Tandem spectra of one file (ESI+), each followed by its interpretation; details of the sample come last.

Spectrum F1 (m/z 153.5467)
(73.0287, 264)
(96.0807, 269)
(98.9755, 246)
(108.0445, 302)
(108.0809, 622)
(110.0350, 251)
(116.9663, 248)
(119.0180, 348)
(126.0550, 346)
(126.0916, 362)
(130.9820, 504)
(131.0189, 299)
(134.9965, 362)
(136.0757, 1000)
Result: Unknown. Retention 112 s.

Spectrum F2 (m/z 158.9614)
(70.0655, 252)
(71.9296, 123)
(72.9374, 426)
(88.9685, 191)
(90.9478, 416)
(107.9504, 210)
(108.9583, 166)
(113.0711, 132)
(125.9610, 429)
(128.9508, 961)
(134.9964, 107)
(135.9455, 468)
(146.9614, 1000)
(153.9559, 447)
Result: Likely inorganic or metal-containing ion. Retention 93 s.

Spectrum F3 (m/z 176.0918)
(84.0445, 1000) = C4H6NO+ loss of C3H8O3
(85.0285, 68) = C4H5O2+ loss of C3H9NO2
(97.0285, 28)
(102.0550, 22)
(130.0499, 292) = C5H8NO3+ loss of C2H6O
(130.0863, 338) = C6H12NO2+ loss of CH2O2
(131.0340, 50) = C5H7O4+ loss of C2H7N
(140.0706, 58) = C7H10NO2+ loss of 2 H2O
(158.0813, 27)
(159.0652, 27)
(176.0920, 76) = C7H14NO4+ precursor
Result: [M+H]+ of C7H13NO4, probably Poly(gamma-ethyl L-glutamate), CCOC(=O)CCC(N)C(=O)O. Retention 109 s.
Chance of each structure for C7H13NO4 [M+H]+: Poly(gamma-ethyl L-glutamate), CCOC(=O)CCC(N)C(=O)O (0.77); none of these (0.23)

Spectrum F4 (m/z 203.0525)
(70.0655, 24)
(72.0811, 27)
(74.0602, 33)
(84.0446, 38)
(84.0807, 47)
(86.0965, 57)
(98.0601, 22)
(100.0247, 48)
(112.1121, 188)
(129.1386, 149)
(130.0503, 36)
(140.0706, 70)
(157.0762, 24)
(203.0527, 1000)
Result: Small ions: 157.0762 C10H9N2+, 130.0503 C5H8NO3+, 98.0601 C5H8NO+, 84.0446 C4H6NO+. Commonly read as 84.0446 (glutamate or glutamine fragment), though other structures fit. Retention 89 s.

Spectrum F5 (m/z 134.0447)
(74.0239, 1000) = C2H4NO2+ loss of C2H4O2
(74.9378, 24)
(81.0701, 100)
(84.0810, 156)
(88.0394, 669) = C3H6NO2+ loss of CH2O2
(112.1122, 35)
(116.0343, 72) = C4H6NO3+ loss of H2O
(120.1096, 86)
(134.0449, 33) = C4H8NO4+ precursor
Result: [M+H]+ of C4H7NO4, probably Aspartic acid, NC(CC(=O)O)C(=O)O. Retention 94 s.
Chance of each structure for C4H7NO4 [M+H]+: Aspartic acid, NC(CC(=O)O)C(=O)O (0.85); 2-acetyloxy-2-aminoacetic acid, CC(=O)OC(N)C(=O)O (0.03); none of these (0.12)

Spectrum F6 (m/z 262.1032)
(70.0291, 24)
(74.0239, 117) = C2H4NO2+ loss of C7H12N2O4
(84.0445, 420) = C4H6NO+ loss of C5H10N2O5
(87.0554, 510) = C3H7N2O+ loss of C6H9NO5
(88.0394, 81) = C3H6NO2+ loss of C6H10N2O4
(116.0343, 93) = C4H6NO3+ loss of C5H10N2O3
(130.0500, 135) = C5H8NO3+ loss of C4H8N2O3
(133.0608, 1000) = C4H9N2O3+ loss of C5H7NO3
(154.0502, 23)
(182.0449, 67) = C8H8NO4+ loss of CH8N2O2
(199.0713, 46) = C8H11N2O4+ loss of CH5NO2
(216.1230, 22)
(245.0768, 48) = C9H13N2O6+ loss of NH3
(262.1031, 68) = C9H16N3O6+ precursor
Result: [M+H]+ of C9H15N3O6, probably gamma-Glutamylasparagine, NC(=O)CC(NC(=O)CCC(N)C(=O)O)C(=O)O. Retention 91 s.
Chance of each structure for C9H15N3O6 [M+H]+: gamma-Glutamylasparagine, NC(=O)CC(NC(=O)CCC(N)C(=O)O)C(=O)O (0.72); glu-asn, NC(=O)CC(NC(=O)C(N)CCC(=O)O)C(=O)O (0.03); none of these (0.25)

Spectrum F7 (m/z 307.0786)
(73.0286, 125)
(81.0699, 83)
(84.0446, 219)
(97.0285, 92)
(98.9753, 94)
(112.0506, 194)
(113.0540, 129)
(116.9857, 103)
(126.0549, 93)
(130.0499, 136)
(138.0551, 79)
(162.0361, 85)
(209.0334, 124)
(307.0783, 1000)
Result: Small ions: 138.0551 C7H8NO2+, 130.0499 C5H8NO3+, 112.0506 C4H6N3O+, 97.0285 C5H5O2+, 84.0446 C4H6NO+, 81.0699 C6H9+, 73.0286 C3H5O2+. Commonly read as 84.0446 (glutamate or glutamine fragment), though other structures fit. Candidate ion formulas, none certain: C11H11N6O5+ (score 0.13, explains 64%). Retention 112 s.

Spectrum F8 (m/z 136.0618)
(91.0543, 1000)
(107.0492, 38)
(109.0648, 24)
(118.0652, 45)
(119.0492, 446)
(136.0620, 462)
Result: The ion is C5H6N5+. Much of the strong signal is not assigned to this ion. Retention 123 s.

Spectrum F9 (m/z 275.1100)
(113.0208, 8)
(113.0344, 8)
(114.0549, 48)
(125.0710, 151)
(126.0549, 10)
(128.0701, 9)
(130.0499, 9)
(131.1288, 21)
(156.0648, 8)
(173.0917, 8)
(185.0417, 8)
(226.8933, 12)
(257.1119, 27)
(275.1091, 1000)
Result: The ion is C10H20NaO7+. A better scan would help confirm this. Retention 127 s.

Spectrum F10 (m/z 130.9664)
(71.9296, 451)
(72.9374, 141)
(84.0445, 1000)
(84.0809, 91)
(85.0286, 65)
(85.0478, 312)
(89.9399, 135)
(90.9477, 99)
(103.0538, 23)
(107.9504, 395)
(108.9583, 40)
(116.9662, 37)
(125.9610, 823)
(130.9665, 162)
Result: Probably not a sample metabolite as such: iron adduct ion, FeC2H5NO2+. Retention 93 s.

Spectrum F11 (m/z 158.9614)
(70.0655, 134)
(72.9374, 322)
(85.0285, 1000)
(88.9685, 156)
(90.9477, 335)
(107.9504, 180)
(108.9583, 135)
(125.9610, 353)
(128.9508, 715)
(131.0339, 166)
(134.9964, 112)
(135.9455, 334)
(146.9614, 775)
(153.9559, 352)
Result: Likely inorganic or metal-containing ion. Retention 116 s.

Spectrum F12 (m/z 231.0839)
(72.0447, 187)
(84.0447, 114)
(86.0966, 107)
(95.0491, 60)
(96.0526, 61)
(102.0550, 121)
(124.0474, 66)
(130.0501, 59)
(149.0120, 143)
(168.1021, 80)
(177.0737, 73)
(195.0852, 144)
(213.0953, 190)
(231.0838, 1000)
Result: Small ions: 102.0550 C4H8NO2+, 95.0491 C6H7O+, 84.0447 C4H6NO+, 72.0447 C3H6NO+. Commonly read as 84.0447 (glutamate or glutamine fragment), though other structures fit. Retention 121 s.

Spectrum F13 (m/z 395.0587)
(84.0446, 86)
(84.0806, 63)
(101.0234, 85) = C4H5O3+
(161.0295, 73)
(163.0392, 342) = C9H7O3+
(193.9686, 69)
(223.0192, 97)
(231.0172, 75)
(233.0271, 895) = C6H10NaO8+ loss of C9H6O3
(249.0285, 107)
(262.0050, 72)
(305.0338, 119)
(307.0347, 69)
(395.0578, 1000) = C15H16NaO11+ precursor
Result: Tentatively 2-O-caffeoylglucaric acid, O=C(C=Cc1ccc(O)c(O)c1)OC(C(=O)O)C(O)C(O)C(O)C(=O)O (C15H16O11, [M+Na]+). Likely class: Organooxygen compounds. A better scan would help confirm this. Retention 100 s.
Chance of each structure for C15H16O11 [M+Na]+: 2-O-caffeoylglucaric acid, O=C(C=Cc1ccc(O)c(O)c1)OC(C(=O)O)C(O)C(O)C(O)C(=O)O (0.52); O=C(C=Cc1ccc(O)c(O)c1)OC(=O)C(O)C(O)C(O)C(O)C(=O)O (0.04); none of these (0.44)

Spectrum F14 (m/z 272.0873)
(82.0652, 26)
(83.0604, 32)
(93.0448, 25)
(95.0603, 50) = C5H7N2+ loss of C5H7NO6
(110.0714, 1000) = C5H8N3+ loss of C5H6O6
(111.0554, 66) = C5H7N2O+ loss of C5H7NO5
(112.0505, 23)
(140.1072, 22)
(156.0769, 368) = C6H10N3O2+ loss of C4H4O4
(208.0720, 67) = C9H10N3O3+ loss of CH2O2 + H2O
(214.1077, 20)
(226.0826, 280) = C9H12N3O4+ loss of CH2O2
(254.0772, 131) = C10H12N3O5+ loss of H2O
(272.0873, 261) = C10H14N3O6+ precursor
Result: [M+H]+ of C10H13N3O6; a weak lead is O=C(CC(O)C(=O)O)NC(Cc1cnc[nH]1)C(=O)O or something close to it. Retention 88 s.
Chance of each structure for C10H13N3O6 [M+H]+: O=C(CC(O)C(=O)O)NC(Cc1cnc[nH]1)C(=O)O (0.36); O=C(O)CC(O)C(=O)NC(Cc1cnc[nH]1)C(=O)O (in silico) (0.10); none of these (0.54)

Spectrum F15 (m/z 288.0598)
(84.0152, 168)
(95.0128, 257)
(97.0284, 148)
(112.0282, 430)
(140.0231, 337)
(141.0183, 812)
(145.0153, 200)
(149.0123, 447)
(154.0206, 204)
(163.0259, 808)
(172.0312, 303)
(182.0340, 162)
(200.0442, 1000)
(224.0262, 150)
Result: Mass differences fit C6H8O6 to 112.0282. Small ions: 97.0284 C5H5O2+, 95.0128 C5H3O2+. Retention 123 s.

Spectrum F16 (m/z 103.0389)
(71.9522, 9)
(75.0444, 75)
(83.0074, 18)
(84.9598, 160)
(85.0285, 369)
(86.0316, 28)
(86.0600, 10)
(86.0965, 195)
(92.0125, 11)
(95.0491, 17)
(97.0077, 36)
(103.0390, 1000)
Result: Mass differences fit H2O to 85.0285, CO to 75.0444. Small ions: 85.0285 C4H5O2+, 75.0444 C3H7O2+. Retention 98 s.

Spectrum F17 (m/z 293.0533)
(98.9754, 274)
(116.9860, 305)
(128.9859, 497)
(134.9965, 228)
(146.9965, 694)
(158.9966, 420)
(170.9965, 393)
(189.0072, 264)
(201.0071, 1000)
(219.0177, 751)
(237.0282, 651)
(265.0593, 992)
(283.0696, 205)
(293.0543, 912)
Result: Probably not a sample metabolite as such: calcium adduct ion, CaC9H17O8+. Retention 112 s.

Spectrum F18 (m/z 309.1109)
(84.0445, 448) = C4H6NO+
(97.0285, 194) = C5H5O2+
(114.0551, 136) = C5H8NO2+ loss of C6H13NO4S
(130.0499, 1000) = C5H8NO3+ loss of C6H13NO3S
(138.0551, 136) = C7H8NO2+ loss of C4H13NO4S
(142.0499, 133) = C6H8NO3+ loss of C5H13NO3S
(145.0319, 174) = C6H9O2S+ loss of C5H12N2O4
(147.0766, 122) = C5H11N2O3+ loss of C6H10O3S
(163.0425, 235) = C6H11O3S+ loss of C5H10N2O3
(180.0657, 380) = C9H10NO3+ loss of C2H11NO3S
(184.0605, 256) = C8H10NO4+ loss of C3H11NO2S
(202.0711, 123) = C8H12NO5+ loss of C3H9NOS
(226.0713, 337) = C10H12NO5+ loss of CH9NOS
(309.1107, 183) = C11H21N2O6S+ precursor
Result: Best ion formula, uncertain: C11H21N2O6S+. Retention 106 s.
Chance of each structure for C11H20N2O6S [M+H]+: CSCC(O)C(O)C(=O)CNC(CCC(N)=O)C(=O)O (in silico) (0.12); none of these (0.88)

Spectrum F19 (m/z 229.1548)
(70.0654, 175) = C4H8N+ loss of C7H13NO3
(72.0812, 19) = C4H10N+ loss of C7H11NO3
(97.0286, 6)
(114.0551, 19) = C5H8NO2+ loss of C6H13NO
(114.0913, 14) = C6H12NO+ loss of C5H9NO2
(116.0705, 11) = C5H10NO2+ loss of C6H11NO
(124.0756, 27) = C7H10NO+ loss of C4H11NO2
(140.1071, 10)
(141.1104, 16)
(142.0864, 275) = C7H12NO2+ loss of C4H9NO
(149.0123, 17)
(155.0464, 24)
(170.0810, 17) = C8H12NO3+ loss of C3H9N
(229.1548, 1000) = C11H21N2O3+ precursor
Result: Tentatively Tmap, CC(C(=O)N1CCCC1C(=O)[O-])[N+](C)(C)C (C11H21N2O3, [M]+). Retention 97 s.
Chance of each structure for C11H20N2O3 [M]+: Tmap, CC(C(=O)N1CCCC1C(=O)[O-])[N+](C)(C)C (0.67); none of these (0.33)

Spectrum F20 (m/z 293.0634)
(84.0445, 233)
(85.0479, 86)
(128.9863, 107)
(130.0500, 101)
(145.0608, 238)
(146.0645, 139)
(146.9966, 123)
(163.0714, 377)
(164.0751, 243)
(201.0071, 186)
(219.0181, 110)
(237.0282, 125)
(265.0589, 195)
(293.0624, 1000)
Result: Small ions: 145.0608 C5H9N2O3+, 130.0500 C5H8NO3+, 84.0445 C4H6NO+. Commonly read as 84.0445 (glutamate or glutamine fragment), though other structures fit. Retention 89 s.

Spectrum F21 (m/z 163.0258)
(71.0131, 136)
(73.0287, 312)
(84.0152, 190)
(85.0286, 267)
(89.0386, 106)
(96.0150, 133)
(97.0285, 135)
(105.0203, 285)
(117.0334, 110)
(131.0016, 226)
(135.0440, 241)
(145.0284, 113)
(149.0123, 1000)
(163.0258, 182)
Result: Small ions: 97.0285 C5H5O2+, 89.0386 C7H5+, 85.0286 C4H5O2+, 73.0287 C3H5O2+, 71.0131 C3H3O2+. Retention 123 s.

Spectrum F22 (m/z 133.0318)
(74.0239, 274)
(75.0265, 42)
(77.0057, 36)
(85.0108, 96) = C4H5S+ loss of CH4O2
(85.0285, 141) = C4H5O2+ loss of CH4S
(86.0966, 63)
(87.0264, 1000) = C4H7S+ loss of CH2O2
(87.0554, 121)
(87.0998, 219)
(88.0394, 61)
(105.0005, 51) = C3H5O2S+ loss of C2H4
(105.0371, 49) = C4H9OS+ loss of CO
(116.0342, 37)
(133.0319, 418) = C5H9O2S+ precursor
Result: Ion C5H9O2S+, likely [M+H]+ of C5H8O2S; structure open. Retention 100 s.
Chance of each structure for C5H8O2S [M+H]+: 3-methylsulfanyloxolan-2-one, CSC1CCOC1=O (0.31); none of these (0.69)

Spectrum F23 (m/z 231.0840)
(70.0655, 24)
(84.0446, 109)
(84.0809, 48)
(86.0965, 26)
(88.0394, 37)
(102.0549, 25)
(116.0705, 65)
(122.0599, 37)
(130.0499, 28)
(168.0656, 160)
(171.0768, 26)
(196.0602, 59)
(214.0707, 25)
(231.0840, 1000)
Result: Small ions: 102.0549 C4H8NO2+, 88.0394 C3H6NO2+, 84.0809 C5H10N+, 84.0446 C4H6NO+, 70.0655 C4H8N+. Commonly read as 84.0809 (lysine or pipecolate immonium), 84.0446 (glutamate or glutamine fragment), 70.0655 (proline immonium), though other structures fit. Retention 93 s.

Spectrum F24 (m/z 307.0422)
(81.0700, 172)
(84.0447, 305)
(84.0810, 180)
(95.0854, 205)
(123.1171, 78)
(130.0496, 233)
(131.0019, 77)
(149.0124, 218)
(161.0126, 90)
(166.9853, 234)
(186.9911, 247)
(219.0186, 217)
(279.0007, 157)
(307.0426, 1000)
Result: Small ions: 130.0496 C5H8NO3+, 95.0854 C7H11+, 84.0810 C5H10N+, 84.0447 C4H6NO+, 81.0700 C6H9+. Commonly read as 84.0810 (lysine or pipecolate immonium), 84.0447 (glutamate or glutamine fragment), though other structures fit. Retention 122 s.

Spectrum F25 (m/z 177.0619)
(74.0239, 1000) = C2H4NO2+ loss of C2H5N3O2
(84.0445, 50)
(99.0191, 71) = C3H3N2O2+ loss of CH6N2O2
(117.0292, 692) = C3H5N2O3+ loss of CH4N2O
(128.9509, 208)
(134.0563, 164) = C3H8N3O3+ loss of HNCO
(135.0078, 54)
(135.9452, 85)
(141.0253, 229)
(145.0285, 110)
(146.9612, 212)
(149.0120, 62)
(152.0412, 141)
(153.9560, 98)
Result: Ion C4H9N4O4+, likely [M+H]+ of C4H8N4O4; structure open. Retention 127 s.
Chance of each structure for C4H8N4O4 [M+H]+: Allantoic acid, NC(=O)NC(NC(N)=O)C(=O)O (0.49); none of these (0.51)

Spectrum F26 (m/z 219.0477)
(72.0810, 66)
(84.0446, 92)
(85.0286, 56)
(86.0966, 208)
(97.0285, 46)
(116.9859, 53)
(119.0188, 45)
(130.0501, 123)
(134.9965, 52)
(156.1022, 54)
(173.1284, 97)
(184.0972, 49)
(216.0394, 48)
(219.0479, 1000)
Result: Small ions: 84.0446 C4H6NO+. Commonly read as 84.0446 (glutamate or glutamine fragment), though other structures fit. Retention 99 s.

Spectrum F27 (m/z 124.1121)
(79.0544, 26) = C6H7+ loss of C2H7N
(80.0497, 47) = C5H6N+ loss of C3H8
(82.0653, 29) = C5H8N+ loss of C3H6
(83.0857, 17) = C6H11+ loss of C2H3N
(95.0491, 12)
(95.0730, 22)
(96.0444, 51)
(96.0525, 62)
(96.0808, 56) = C6H10N+ loss of C2H4
(107.0856, 184) = C8H11+ loss of NH3
(109.0886, 47)
(112.0394, 15)
(122.0965, 57)
(124.1121, 1000) = C8H14N+ precursor
Result: Ion C8H14N+, likely [M+H]+ of C8H13N; structure open. Retention 118 s.

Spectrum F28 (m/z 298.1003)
(85.0284, 29)
(123.0531, 75) = C4H8N2NaO+ loss of C6H9NO5
(124.0367, 67) = C4H7NNaO2+ loss of C6H10N2O4
(136.0619, 528)
(151.0479, 786) = C5H8N2NaO2+ loss of C5H9NO4
(152.0320, 609) = C5H7NNaO3+ loss of C5H10N2O3
(166.0726, 36)
(169.0585, 861) = C5H10N2NaO3+ loss of C5H7NO3
(253.0793, 169) = C9H14N2NaO5+ loss of CH3NO
(262.0803, 66)
(263.0636, 160)
(280.0901, 262) = C10H15N3NaO5+ loss of H2O
(281.0742, 234) = C10H14N2NaO6+ loss of NH3
(298.1001, 1000) = C10H17N3NaO6+ precursor
Result: Tentatively gamma-Glutamylglutamine, NC(=O)CCC(NC(=O)CCC(N)C(=O)O)C(=O)O (C10H17N3O6, [M+Na]+). Retention 96 s.
Chance of each structure for C10H17N3O6 [M+Na]+: gamma-Glutamylglutamine, NC(=O)CCC(NC(=O)CCC(N)C(=O)O)C(=O)O (0.67); none of these (0.33)

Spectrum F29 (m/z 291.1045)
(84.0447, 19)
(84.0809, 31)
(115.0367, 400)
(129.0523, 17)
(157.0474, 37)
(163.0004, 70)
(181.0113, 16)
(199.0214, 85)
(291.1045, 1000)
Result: Small ions: 84.0809 C5H10N+. Retention 119 s.

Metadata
Organism: Solanum lycopersicum
Acquired on: Q Exactive
Preparation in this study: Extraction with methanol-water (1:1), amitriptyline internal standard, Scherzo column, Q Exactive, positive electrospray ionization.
Sample metadata: time: 24h; material: Seedling; method: Scherzo column, positive ESI, Q Exactive; extract: methanol-water (1:1)
Study: Tomato Endophyte Positive Mode
